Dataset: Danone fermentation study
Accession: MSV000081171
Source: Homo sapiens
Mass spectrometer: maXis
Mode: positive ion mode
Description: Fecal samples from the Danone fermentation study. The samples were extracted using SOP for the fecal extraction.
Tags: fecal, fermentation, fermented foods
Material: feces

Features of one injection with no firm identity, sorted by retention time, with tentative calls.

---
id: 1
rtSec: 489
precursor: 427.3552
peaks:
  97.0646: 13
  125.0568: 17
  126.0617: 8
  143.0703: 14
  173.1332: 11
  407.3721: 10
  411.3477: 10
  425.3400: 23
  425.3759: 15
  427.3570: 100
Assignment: Ion formula probably C29H47O2+. This scan alone may not settle the call.

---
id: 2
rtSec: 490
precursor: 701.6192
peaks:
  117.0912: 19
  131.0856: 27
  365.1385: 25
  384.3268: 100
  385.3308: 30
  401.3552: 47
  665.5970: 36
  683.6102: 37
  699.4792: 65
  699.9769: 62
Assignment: Ion formula probably C44H81N2O4+.

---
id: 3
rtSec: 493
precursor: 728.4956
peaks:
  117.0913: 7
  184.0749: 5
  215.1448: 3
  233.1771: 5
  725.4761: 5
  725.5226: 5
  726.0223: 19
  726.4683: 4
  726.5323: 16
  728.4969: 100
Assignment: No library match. No formula scored well. Fragments with one fitting formula: 117.0913 C6H13O2+.

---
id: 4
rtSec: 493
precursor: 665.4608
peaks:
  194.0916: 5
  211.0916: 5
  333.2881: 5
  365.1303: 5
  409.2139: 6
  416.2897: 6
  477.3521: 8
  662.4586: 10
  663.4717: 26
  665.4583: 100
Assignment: Ion formula probably C36H66NaO9+. This ion alone may not settle the call.

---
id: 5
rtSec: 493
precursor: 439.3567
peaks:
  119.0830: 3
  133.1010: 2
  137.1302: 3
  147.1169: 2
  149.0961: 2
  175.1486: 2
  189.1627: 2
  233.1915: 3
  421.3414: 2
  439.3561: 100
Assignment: Composition C30H47O2+; not identified further.

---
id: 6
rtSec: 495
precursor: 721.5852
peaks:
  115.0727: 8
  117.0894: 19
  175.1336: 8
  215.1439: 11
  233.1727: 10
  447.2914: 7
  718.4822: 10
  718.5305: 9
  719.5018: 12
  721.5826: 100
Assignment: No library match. No formula scored well.

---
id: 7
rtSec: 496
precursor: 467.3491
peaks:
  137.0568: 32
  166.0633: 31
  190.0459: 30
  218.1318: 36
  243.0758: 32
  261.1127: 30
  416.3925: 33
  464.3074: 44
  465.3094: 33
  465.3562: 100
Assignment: Ion formula probably C29H48NaO3+. This ion alone may not settle the call.

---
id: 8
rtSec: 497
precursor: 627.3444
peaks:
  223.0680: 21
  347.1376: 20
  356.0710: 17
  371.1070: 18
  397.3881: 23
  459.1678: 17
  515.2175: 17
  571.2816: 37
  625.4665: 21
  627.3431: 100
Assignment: Ion formula probably C36H52O7P+. This scan alone may not settle the call.

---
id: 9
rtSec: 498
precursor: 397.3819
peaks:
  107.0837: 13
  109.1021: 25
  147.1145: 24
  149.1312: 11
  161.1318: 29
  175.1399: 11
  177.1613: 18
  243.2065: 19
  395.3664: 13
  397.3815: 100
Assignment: Composition C29H49+; not identified further.

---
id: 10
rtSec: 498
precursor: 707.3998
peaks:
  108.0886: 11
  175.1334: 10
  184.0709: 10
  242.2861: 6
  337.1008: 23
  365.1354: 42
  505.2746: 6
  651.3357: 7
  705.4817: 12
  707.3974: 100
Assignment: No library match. No formula scored well. Mass differences fit C4H8 to 651.3357.

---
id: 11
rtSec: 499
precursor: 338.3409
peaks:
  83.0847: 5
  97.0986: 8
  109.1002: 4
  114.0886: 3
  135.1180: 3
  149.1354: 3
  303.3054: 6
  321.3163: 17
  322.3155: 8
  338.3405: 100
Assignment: Composition C22H44NO+; not identified further. This scan alone may not settle the call.

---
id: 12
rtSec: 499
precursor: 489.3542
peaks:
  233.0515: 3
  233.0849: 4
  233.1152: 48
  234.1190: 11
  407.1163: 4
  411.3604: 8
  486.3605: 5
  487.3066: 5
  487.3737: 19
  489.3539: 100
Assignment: Ion formula probably C30H49O5+. This scan alone may not settle the call.

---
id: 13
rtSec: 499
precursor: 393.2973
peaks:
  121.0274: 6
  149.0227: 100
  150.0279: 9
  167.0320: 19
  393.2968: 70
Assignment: Likely formula C22H42O4 ([M+Na]+, ion C22H42NaO4+).

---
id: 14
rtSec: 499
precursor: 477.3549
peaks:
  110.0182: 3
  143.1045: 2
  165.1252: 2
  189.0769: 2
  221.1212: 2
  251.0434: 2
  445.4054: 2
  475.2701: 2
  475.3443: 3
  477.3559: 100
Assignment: Ion formula probably C27H50NaO5+. The call may need more than this one scan.

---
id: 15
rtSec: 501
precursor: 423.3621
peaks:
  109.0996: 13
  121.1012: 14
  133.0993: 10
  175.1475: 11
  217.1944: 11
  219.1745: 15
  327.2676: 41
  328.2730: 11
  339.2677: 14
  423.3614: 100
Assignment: Likely formula C30H46O ([M+H]+, ion C30H47O+). Estimated probability 0.83.
Annotated peaks: 423.3614 = C30H47O+ (precursor); 339.2677 = C24H35O+ (loss of C6H12); 327.2676 = C23H35O+ (loss of C7H12); 219.1745 = C15H23O+; 217.1944 = C16H25+; 175.1475 = C13H19+; 121.1012 = C9H13+
